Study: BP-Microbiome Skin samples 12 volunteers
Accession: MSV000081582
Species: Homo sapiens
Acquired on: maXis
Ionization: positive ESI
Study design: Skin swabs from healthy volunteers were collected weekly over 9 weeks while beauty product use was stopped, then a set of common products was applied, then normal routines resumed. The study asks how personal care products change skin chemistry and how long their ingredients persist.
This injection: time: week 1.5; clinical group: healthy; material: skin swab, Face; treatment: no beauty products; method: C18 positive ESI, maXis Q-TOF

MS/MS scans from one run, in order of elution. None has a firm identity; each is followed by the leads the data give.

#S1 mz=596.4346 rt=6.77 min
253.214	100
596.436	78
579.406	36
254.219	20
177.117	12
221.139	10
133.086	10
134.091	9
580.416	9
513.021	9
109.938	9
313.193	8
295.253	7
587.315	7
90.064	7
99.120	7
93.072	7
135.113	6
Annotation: Precursor loses NH3 to 579.406. No formula scored well. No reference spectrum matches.

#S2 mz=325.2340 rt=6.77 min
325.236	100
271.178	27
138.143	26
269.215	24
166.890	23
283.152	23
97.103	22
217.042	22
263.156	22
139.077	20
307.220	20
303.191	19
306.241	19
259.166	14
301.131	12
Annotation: The ion is C17H34NaO4+. Another ion of the same compound would help confirm this. Some main peaks are unassigned, so the spectrum may be mixed.

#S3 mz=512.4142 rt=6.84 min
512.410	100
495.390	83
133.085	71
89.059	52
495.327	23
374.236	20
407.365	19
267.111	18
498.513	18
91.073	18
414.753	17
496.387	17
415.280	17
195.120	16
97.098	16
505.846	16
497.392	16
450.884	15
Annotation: Best ion formula, uncertain: C26H58NO8+.

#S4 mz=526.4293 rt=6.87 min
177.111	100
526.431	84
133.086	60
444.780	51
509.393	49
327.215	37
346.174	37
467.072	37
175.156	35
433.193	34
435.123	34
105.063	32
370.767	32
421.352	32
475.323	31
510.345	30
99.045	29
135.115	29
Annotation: Best ion formula, uncertain: C27H60NO8+. A better scan would help confirm this. Some main peaks are unassigned, so the spectrum may be mixed.

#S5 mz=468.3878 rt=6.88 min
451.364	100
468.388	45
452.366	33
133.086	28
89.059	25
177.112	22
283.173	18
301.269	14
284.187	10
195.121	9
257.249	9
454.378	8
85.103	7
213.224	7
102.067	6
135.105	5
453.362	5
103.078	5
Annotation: [M+NH4]+ of C24H50O7; a weak lead is Hexaethylene glycol monododecyl ether, CCCCCCCCCCCCOCCOCCOCCOCCOCCOCCO or something close to it.
Peak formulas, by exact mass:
195.121: C8H19O5+
257.249: C16H33O2+
283.173: C12H27O7+
451.364: C24H51O7+ (NH3 lost)
468.388: precursor
Possible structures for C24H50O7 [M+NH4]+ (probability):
0.66 Hexaethylene glycol monododecyl ether, CCCCCCCCCCCCOCCOCCOCCOCCOCCOCCO
0.34 none of these

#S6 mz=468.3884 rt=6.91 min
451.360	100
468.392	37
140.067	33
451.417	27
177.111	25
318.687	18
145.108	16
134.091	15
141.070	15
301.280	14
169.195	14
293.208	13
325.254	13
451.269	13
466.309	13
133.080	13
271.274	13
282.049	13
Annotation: Best ion formula, uncertain: C24H54NO7+. A better scan would help confirm this.

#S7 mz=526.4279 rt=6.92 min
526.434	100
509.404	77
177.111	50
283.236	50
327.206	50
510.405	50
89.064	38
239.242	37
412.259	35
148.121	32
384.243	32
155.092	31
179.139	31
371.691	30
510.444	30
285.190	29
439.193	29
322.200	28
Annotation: Best ion formula, uncertain: C27H60NO8+. A better scan would help confirm this. Some main peaks are unassigned, so the spectrum may be mixed.

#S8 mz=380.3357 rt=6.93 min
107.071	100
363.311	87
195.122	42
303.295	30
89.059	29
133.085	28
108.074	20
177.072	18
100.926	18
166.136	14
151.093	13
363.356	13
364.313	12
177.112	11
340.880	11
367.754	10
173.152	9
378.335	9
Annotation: Likely 3,6,9,12-Tetraoxatetracosan-1-ol, CCCCCCCCCCCCOCCOCCOCCOCCO or a close isomer (C20H42O5, [M+NH4]+).
Peak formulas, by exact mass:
107.071: C4H11O3+
173.152: C10H21O2+
195.122: C8H19O5+
363.311: C20H43O5+ (NH3 lost)
Possible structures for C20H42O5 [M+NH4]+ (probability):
0.81 3,6,9,12-Tetraoxatetracosan-1-ol, CCCCCCCCCCCCOCCOCCOCCOCCO
0.19 none of these

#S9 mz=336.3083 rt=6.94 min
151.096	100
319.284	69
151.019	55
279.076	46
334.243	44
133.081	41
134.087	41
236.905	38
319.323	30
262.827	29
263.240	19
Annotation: Best ion formula, uncertain: C18H42NO4+. A better scan would help confirm this. Some main peaks are unassigned, so the spectrum may be mixed.

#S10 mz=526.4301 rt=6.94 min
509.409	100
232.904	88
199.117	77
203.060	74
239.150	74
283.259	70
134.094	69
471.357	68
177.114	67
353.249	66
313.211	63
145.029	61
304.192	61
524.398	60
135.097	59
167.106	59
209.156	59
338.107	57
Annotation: Best ion formula, uncertain: C27H60NO8+. A better scan would help confirm this. Some main peaks are unassigned, so the spectrum may be mixed.

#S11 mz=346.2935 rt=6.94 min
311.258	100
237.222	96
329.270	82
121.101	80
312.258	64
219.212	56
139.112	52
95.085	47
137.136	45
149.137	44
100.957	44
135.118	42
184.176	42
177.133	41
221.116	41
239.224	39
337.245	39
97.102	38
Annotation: Best ion formula, uncertain: C19H40NO4+. A better scan would help confirm this. Some main peaks are unassigned, so the spectrum may be mixed.

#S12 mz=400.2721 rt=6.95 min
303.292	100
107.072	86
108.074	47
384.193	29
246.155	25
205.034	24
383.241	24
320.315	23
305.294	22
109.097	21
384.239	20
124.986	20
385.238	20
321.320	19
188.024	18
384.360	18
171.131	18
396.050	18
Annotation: Best ion formula, uncertain: C18H42NO6S+. A better scan would help confirm this.

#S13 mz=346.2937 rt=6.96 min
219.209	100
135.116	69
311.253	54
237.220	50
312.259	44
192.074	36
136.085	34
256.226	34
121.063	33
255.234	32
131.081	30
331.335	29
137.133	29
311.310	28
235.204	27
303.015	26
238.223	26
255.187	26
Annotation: The ion is C19H40NO4+. A better scan would help confirm this.

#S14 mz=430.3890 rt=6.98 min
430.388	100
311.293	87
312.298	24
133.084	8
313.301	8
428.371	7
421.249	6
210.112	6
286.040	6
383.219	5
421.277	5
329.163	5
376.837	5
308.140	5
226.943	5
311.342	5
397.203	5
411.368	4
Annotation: Best ion formula, uncertain: C25H52NO4+.
Peak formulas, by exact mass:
311.293: C20H39O2+
430.388: precursor

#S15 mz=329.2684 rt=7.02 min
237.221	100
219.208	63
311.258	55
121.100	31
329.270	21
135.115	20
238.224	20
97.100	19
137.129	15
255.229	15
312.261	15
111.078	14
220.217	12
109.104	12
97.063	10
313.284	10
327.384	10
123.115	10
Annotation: Probably MG 16:1, C19H36O4, as [M+H]+. A better scan would help confirm this.
Peak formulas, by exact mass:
97.063: C6H9O+
97.100: C7H13+
121.100: C9H13+
237.221: C16H29O+ (C3H8O3 lost)
255.229: C16H31O2+ (C3H6O2 lost)
311.258: C19H35O3+ (H2O lost)
329.270: precursor

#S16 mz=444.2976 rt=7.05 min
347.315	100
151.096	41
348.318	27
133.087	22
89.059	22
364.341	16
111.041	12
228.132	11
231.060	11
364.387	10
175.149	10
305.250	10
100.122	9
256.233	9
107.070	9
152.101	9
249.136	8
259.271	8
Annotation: The ion is C20H46NO7S+. A better scan would help confirm this.
Peak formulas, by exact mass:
89.059: C4H9O2+
107.070: C4H11O3+
151.096: C6H15O4+
175.149: C13H19+
305.250: C17H37O2S+
347.315: C20H43O4+ (H3NO3S lost)

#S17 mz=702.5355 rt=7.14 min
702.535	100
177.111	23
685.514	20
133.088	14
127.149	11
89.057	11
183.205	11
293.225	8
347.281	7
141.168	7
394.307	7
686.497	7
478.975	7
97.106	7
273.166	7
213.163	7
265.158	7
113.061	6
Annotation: Best ion formula, uncertain: C35H76NO12+.

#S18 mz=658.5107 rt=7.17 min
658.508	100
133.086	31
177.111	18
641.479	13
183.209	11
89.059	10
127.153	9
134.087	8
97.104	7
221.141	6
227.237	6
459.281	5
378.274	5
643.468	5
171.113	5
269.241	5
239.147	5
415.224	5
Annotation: [M+NH4]+ of C33H68O11; a weak lead is C13-Alcohol-10-ethoxylate, CCCCCCCCCCCCCOCCOCCOCCOCCOCCOCCOCCOCCOCCOCCO or something close to it. Class: Organooxygen compounds.
Peak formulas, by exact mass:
89.059: C4H9O2+
133.086: C6H13O3+
177.111: C8H17O4+
183.209: C13H27+
227.237: C15H31O+
239.147: C10H23O6+
459.281: C20H43O11+
641.479: C33H69O11+ (NH3 lost)
658.508: precursor
Possible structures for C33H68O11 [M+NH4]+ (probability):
0.68 C13-Alcohol-10-ethoxylate, CCCCCCCCCCCCCOCCOCCOCCOCCOCCOCCOCCOCCOCCOCCO
0.32 none of these

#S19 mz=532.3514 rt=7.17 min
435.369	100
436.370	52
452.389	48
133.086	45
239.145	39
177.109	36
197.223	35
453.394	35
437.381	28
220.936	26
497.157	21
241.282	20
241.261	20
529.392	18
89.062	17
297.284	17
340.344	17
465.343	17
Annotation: Best ion formula, uncertain: C24H54NO9S+. A better scan would help confirm this.

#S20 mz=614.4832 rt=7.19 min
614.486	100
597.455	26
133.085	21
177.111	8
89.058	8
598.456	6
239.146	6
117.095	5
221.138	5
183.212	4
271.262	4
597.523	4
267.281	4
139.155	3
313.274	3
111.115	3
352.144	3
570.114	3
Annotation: Ion C31H68NO10+, likely [M+NH4]+ of C31H64O10; structure open. Class: Organooxygen compounds.
Peak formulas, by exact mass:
89.058: C4H9O2+
133.085: C6H13O3+
177.111: C8H17O4+
183.212: C13H27+
221.138: C10H21O5+
271.262: C17H35O2+
313.274: C19H37O3+
597.455: C31H65O10+ (NH3 lost)
614.486: precursor
Possible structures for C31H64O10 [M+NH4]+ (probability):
0.46 CCCCCCCCCCCCCOCCOCCOCCOCCOCCOCCOCCOCCOCCO
0.05 CC(C)CCCCCCCCCCOCCOCCOCCOCCOCCOCCOCCOCCOCCO
0.49 none of these

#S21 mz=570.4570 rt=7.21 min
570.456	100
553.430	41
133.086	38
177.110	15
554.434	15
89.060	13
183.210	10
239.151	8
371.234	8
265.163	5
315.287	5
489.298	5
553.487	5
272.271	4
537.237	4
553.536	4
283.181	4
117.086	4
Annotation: The ion is C29H64NO9+. A better scan would help confirm this.
Peak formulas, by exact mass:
89.060: C4H9O2+
133.086: C6H13O3+
183.210: C13H27+
265.163: C12H25O6+
553.430: C29H61O9+ (NH3 lost)
570.456: precursor

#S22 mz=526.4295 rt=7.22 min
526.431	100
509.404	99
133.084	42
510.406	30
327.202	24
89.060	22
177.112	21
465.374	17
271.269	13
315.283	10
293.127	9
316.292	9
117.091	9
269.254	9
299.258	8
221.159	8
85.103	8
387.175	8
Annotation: Ion C27H60NO8+, likely [M+NH4]+ of C27H56O8; structure open. A better scan would help confirm this.
Peak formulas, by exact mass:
117.091: C6H13O2+
327.202: C14H31O8+
465.374: C25H53O7+ (C2H7NO lost)
509.404: C27H57O8+ (NH3 lost)
526.431: precursor
Possible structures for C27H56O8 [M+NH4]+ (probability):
0.18 CCCCCCCCCCCCCOCCOCCOCCOCCOCCOCCOCCO
0.13 CC(C)CCCCCCCCCCOCCOCCOCCOCCOCCOCCOCCO
0.69 none of these

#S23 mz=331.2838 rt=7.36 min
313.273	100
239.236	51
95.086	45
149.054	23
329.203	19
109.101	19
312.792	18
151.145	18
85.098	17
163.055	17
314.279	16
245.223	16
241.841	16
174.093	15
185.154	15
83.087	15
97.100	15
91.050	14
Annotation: The ion is C19H39O4+. Some main peaks are unassigned, so the spectrum may be mixed.

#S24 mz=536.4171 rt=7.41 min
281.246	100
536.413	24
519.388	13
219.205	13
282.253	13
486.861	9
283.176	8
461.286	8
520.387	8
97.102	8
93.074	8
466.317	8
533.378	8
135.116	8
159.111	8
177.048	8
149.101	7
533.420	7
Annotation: Precursor loses NH3 to 519.388. Fragments with one fitting formula: 97.102 C7H13+. No formula scored well. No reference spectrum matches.

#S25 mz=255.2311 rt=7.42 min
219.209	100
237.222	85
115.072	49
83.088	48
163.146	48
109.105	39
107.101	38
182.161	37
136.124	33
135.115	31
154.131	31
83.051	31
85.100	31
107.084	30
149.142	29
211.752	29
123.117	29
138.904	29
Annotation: The ion is C16H31O2+. Some main peaks are unassigned, so the spectrum may be mixed.
